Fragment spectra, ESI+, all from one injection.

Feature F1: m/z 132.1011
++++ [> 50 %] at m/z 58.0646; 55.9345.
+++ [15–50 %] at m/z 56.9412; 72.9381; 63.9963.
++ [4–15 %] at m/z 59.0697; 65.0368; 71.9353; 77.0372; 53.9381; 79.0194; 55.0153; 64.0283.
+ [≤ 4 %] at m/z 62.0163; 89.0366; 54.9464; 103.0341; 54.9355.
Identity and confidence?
Best ion formula, uncertain: C6H14NO2+. A better scan would help confirm this. Some main peaks are unassigned, so the spectrum may be mixed. It comes off at 0.7 min.

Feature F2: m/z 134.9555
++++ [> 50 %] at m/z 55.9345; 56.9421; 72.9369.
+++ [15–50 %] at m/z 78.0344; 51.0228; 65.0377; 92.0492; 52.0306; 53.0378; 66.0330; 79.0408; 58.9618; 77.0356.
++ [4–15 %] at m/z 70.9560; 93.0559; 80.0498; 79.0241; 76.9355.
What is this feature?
Probably not a sample metabolite as such: iron adduct ion, FeC2H7OS+. It comes off at 0.7 min.

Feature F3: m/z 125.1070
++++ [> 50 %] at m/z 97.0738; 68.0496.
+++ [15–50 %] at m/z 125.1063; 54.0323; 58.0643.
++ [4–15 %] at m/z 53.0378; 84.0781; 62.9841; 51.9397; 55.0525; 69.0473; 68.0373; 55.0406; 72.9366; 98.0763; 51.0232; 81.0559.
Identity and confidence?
Ion formula C7H13N2+; adduct and structure open. A better scan would help confirm this. Some main peaks are unassigned, so the spectrum may be mixed. It comes off at 0.4 min.

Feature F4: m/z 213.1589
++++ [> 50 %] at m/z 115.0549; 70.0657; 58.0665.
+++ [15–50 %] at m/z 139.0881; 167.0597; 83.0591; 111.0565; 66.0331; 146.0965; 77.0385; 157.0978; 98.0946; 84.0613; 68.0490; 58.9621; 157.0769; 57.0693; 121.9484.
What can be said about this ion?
Best ion formula, uncertain: C11H21N2O2+. It comes off at 1.1 min.
Peak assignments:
- 57.0693 = C4H9+
- 58.0665 = C3H8N+
- 66.0331 = C4H4N+
- 68.0490 = C4H6N+
- 70.0657 = C4H8N+
- 77.0385 = C6H5+
- 83.0591 = C4H7N2+
- 111.0565 = C5H7N2O+
- 115.0549 = C9H7+ loss of C2H14N2O2
- 146.0965 = C10H12N+ loss of CH9NO2
- 157.0978 = C7H13N2O2+ loss of C4H8

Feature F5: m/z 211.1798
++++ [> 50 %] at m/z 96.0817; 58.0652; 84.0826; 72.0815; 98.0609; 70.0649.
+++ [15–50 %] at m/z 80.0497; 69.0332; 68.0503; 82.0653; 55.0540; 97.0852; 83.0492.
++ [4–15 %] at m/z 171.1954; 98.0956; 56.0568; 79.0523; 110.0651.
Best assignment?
Likely formula C12H22N2O ([M+H]+, ion C12H23N2O+). It comes off at 0.5 min.
Peak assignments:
- 55.0540 = C4H7+
- 58.0652 = C3H8N+
- 68.0503 = C4H6N+
- 69.0332 = C4H5O+
- 70.0649 = C4H8N+
- 72.0815 = C4H10N+
- 80.0497 = C5H6N+
- 82.0653 = C5H8N+
- 83.0492 = C5H7O+
- 96.0817 = C6H10N+
- 98.0609 = C5H8NO+
- 98.0956 = C6H12N+

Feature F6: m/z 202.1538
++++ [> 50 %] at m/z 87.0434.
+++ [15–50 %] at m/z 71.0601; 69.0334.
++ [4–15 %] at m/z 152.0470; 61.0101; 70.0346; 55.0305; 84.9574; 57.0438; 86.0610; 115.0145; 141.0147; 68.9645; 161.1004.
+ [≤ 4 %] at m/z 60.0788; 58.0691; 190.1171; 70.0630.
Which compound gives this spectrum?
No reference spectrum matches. Candidate ion formulas, none certain: C9H20N3O2+ (score 0.12, explains 44%). Fragments with one fitting formula: 87.0434 C4H7O2+, 71.0601 C3H7N2+, 57.0438 C2H5N2+. It comes off at 0.8 min.

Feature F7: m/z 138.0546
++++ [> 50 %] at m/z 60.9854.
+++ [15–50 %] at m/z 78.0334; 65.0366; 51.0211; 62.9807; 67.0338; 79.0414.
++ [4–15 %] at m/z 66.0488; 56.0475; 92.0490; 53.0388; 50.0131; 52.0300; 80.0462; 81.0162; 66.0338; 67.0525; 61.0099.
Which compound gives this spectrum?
Best ion formula, uncertain: C7H8NO2+. Some main peaks are unassigned, so the spectrum may be mixed. It comes off at 1.0 min.

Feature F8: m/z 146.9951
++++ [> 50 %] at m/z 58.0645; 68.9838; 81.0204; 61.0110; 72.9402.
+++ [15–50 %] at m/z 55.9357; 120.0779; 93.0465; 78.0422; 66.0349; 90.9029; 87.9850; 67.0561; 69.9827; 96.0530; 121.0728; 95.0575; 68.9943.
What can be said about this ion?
Likely inorganic or metal-containing ion. A better scan would help confirm this. It comes off at 0.6 min.

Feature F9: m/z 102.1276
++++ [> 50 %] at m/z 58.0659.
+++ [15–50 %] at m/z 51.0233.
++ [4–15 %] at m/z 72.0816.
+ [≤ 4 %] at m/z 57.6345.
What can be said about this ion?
Likely formula C6H15N ([M+H]+, ion C6H16N+). It comes off at 1.4 min.
Candidates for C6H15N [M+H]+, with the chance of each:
- Triethylamine, CCN(CC)CC, p=0.37
- 1,3-Dimethylbutylamine, CC(C)CC(C)N, p=0.11
- hexylamine, CCCCCCN, p=0.08
- Dipropylamine, CCCNCCC, p=0.08
- N,N-dimethylbutylamine, CCCCN(C)C, p=0.07
- none of these, p=0.29
Peak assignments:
- 58.0659 = C3H8N+ loss of C3H8
- 72.0816 = C4H10N+ loss of C2H6

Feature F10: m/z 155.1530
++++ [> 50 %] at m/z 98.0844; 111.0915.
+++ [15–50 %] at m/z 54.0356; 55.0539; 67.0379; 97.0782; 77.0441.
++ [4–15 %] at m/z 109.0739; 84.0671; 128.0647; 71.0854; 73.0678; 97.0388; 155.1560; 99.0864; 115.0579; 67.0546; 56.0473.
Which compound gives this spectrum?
Best ion formula, uncertain: C9H19N2+. It comes off at 0.9 min.
Candidates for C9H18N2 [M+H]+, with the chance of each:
- 5-methyl-2-pentyl-4,5-dihydro-1H-imidazole, CCCCCC1=NCC(C)N1, p=0.04
- 5-methyl-2-pentan-2-yl-4,5-dihydro-1H-imidazole, CCCC(C)C1=NCC(C)N1, p=0.04
- 2-pentyl-3,4-dihydro-2H-pyrrol-5-amine, CCCCCC1CCC(N)=N1, p=0.03
- 1-methyl-3-pentyl-2H-imidazole, CCCCCN1C=CN(C)C1, p=0.03
- none of these, p=0.86
Peak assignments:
- 55.0539 = C4H7+
- 67.0546 = C5H7+ loss of C4H12N2
- 71.0854 = C5H11+ loss of C4H8N2
- 111.0915 = C6H11N2+ loss of C3H8

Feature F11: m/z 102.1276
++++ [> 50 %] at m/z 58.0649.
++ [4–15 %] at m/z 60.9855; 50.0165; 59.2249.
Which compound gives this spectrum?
Likely formula C6H15N ([M+H]+, ion C6H16N+). Class: Organonitrogen compounds. It comes off at 1.1 min.
Candidates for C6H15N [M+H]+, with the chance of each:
- Triethylamine, CCN(CC)CC, p=0.37
- 1,3-Dimethylbutylamine, CC(C)CC(C)N, p=0.09
- Dipropylamine, CCCNCCC, p=0.09
- none of these, p=0.45
Peak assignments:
- 58.0649 = C3H8N+ loss of C3H8

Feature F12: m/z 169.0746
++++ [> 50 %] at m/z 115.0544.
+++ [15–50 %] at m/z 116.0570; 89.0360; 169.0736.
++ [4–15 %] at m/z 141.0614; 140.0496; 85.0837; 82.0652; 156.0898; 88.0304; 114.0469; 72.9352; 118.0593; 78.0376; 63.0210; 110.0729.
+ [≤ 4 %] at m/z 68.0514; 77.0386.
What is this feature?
Likely formula C11H8N2 ([M+H]+, ion C11H9N2+). A better scan would help confirm this. It comes off at 1.0 min.
Candidates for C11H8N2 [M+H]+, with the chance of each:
- Norharman, c1ccc2c(c1)[nH]c1cnccc12, p=0.16
- 5-Carboline, c1ccc2c(c1)[nH]c1ccncc12, p=0.06
- Carboline, c1ccc2c(c1)[nH]c1ncccc12, p=0.03
- none of these, p=0.75
Peak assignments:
- 115.0544 = C9H7+ loss of C2H2N2
- 140.0496 = C10H6N+ loss of CH3N

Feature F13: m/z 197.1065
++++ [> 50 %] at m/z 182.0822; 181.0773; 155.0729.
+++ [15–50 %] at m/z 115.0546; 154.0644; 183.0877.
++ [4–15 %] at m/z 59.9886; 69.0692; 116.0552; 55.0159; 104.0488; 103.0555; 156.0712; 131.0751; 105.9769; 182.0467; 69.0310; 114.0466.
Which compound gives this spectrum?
Likely formula C13H12N2 ([M+H]+, ion C13H13N2+). It comes off at 1.3 min.
Candidates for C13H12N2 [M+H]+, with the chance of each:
- Ethylbeta-carboline, CCc1nccc2c1[nH]c1ccccc12, p=0.30
- none of these, p=0.70
Peak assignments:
- 69.0692 = C5H9+
- 103.0555 = C8H7+ loss of C5H6N2
- 104.0488 = C7H6N+ loss of C6H7N
- 115.0546 = C9H7+ loss of C4H6N2
- 154.0644 = C11H8N+ loss of C2H5N
- 181.0773 = C12H9N2+ loss of CH4

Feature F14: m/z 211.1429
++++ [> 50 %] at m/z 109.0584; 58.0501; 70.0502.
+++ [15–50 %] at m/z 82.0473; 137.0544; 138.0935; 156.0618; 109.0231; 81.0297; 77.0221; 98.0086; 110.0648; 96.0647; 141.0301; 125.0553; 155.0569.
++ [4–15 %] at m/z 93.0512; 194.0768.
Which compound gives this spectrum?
Best ion formula, uncertain: C11H19N2O2+. A better scan would help confirm this. Some main peaks are unassigned, so the spectrum may be mixed. It comes off at 0.9 min.

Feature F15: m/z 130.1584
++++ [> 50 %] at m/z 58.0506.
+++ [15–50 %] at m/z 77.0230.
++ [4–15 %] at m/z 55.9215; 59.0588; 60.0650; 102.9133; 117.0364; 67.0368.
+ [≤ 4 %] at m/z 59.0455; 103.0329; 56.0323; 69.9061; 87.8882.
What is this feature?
Best ion formula, uncertain: C8H20N+. Some main peaks are unassigned, so the spectrum may be mixed. It comes off at 0.9 min.

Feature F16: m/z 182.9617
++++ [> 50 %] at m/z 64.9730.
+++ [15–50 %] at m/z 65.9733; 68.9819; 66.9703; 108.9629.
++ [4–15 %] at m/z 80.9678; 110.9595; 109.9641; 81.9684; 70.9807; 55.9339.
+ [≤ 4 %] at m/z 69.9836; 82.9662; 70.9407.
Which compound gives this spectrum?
Likely inorganic or metal-containing ion. It comes off at 0.2 min.

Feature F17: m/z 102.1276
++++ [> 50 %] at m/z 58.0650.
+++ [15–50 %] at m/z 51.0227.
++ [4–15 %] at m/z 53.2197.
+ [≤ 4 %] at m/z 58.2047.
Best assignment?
Likely Triethylamine, CCN(CC)CC (C6H15N, [M+H]+). Class: Organonitrogen compounds. It comes off at 0.2 min.
Candidates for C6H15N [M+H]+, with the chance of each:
- Triethylamine, CCN(CC)CC, p=0.76
- none of these, p=0.24
Peak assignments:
- 58.0650 = C3H8N+ loss of C3H8

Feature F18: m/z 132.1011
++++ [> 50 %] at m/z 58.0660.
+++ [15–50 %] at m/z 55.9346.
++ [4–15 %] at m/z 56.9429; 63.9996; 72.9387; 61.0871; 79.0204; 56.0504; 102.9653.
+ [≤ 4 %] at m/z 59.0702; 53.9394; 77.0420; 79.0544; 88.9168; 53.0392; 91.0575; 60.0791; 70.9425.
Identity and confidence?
Likely formula C6H13NO2 ([M+H]+, ion C6H14NO2+). Class: Carboxylic acids and derivatives. It comes off at 1.4 min.
Peak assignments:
- 56.0504 = C3H6N+ loss of C3H8O2
- 58.0660 = C3H8N+ loss of C3H6O2

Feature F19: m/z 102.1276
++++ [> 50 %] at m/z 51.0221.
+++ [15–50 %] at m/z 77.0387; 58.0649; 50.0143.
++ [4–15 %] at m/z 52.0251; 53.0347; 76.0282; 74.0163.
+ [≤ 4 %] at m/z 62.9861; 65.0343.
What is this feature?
Likely formula C6H15N ([M+H]+, ion C6H16N+). It comes off at 0.6 min.

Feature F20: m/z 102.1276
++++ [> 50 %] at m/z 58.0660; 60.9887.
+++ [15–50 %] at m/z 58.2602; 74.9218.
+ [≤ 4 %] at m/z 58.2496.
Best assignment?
Likely formula C6H15N ([M+H]+, ion C6H16N+). Some main peaks are unassigned, so the spectrum may be mixed. It comes off at 0.2 min.

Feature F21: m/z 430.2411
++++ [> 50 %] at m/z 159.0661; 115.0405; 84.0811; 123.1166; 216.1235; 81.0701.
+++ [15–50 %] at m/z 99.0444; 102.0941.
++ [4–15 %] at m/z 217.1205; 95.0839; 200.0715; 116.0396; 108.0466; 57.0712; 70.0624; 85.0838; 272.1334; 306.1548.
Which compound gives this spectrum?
Likely COC(=O)CCC(=O)OCCN1C(C)(C)CC(OC(=O)CCC(=O)OC)CC1(C)C (C21H35NO8, [M+H]+). It comes off at 1.4 min.
Candidates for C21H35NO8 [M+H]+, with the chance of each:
- COC(=O)CCC(=O)OCCN1C(C)(C)CC(OC(=O)CCC(=O)OC)CC1(C)C, p=0.72
- none of these, p=0.28
Peak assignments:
- 57.0712 = C4H9+
- 81.0701 = C6H9+
- 84.0811 = C5H10N+ tetrahydropyridinium (piperidine type)
- 99.0444 = C5H7O2+
- 123.1166 = C9H15+
- 159.0661 = C7H11O4+ from *CCOC(=O)CCC(=O)OC
- 200.0715 = C12H10NO2+
- 216.1235 = C10H18NO4+
- 217.1205 = C14H17O2+
- 272.1334 = C9H22NO8+
- 306.1548 = C13H24NO7+

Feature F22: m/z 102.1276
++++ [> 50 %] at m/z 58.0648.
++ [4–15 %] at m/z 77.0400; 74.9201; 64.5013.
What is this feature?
Likely formula C6H15N ([M+H]+, ion C6H16N+). Class: Organonitrogen compounds. It comes off at 1.3 min.
Candidates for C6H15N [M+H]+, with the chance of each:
- Triethylamine, CCN(CC)CC, p=0.36
- 1,3-Dimethylbutylamine, CC(C)CC(C)N, p=0.14
- Dipropylamine, CCCNCCC, p=0.08
- none of these, p=0.42
Peak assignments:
- 58.0648 = C3H8N+ loss of C3H8

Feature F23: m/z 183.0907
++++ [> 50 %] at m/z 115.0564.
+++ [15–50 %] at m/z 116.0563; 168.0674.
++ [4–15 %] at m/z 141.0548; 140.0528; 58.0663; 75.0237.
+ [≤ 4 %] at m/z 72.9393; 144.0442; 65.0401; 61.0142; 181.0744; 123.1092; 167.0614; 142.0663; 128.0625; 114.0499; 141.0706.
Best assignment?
Ion formula C12H11N2+; adduct and structure open. A better scan would help confirm this. Some main peaks are unassigned, so the spectrum may be mixed. It comes off at 1.1 min.

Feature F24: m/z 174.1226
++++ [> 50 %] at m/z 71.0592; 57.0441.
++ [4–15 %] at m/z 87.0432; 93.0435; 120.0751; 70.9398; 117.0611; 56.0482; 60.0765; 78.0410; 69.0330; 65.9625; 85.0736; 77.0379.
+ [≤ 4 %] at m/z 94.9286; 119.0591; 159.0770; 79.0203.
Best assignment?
Best ion formula, uncertain: C7H16N3O2+. It comes off at 0.4 min.
Candidates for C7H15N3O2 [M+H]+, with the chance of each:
- ethyl N-(N,N-dimethylcarbamimidoyl)-N-methylcarbamate, CCOC(=O)N(C)C(=N)N(C)C, p=0.44
- none of these, p=0.56
Peak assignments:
- 56.0482 = C3H6N+
- 57.0441 = C2H5N2+
- 69.0330 = C4H5O+
- 71.0592 = C3H7N2+
- 77.0379 = C6H5+ loss of CH11N3O2
- 87.0432 = C4H7O2+ loss of C3H9N3
- 93.0435 = C5H5N2+ loss of C2H11NO2
- 120.0751 = C3H10N3O2+ loss of C4H6

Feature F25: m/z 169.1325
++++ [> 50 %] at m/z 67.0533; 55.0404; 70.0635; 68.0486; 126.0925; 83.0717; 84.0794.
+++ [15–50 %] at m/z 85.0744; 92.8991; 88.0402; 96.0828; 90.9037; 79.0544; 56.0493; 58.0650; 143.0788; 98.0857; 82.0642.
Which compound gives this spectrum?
Best ion formula, uncertain: C9H17N2O+. It comes off at 0.4 min.

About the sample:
Species named by the depositors: Marine sponges, algae and tunicates
Study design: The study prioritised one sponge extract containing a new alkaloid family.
Material: marine sponge n-BuOH extract
Extract: n-BuOH partition of EtOH extract
Method: UPLC-QTOF MS/MS, Agilent 6545
Project: Marine Specimens Lab
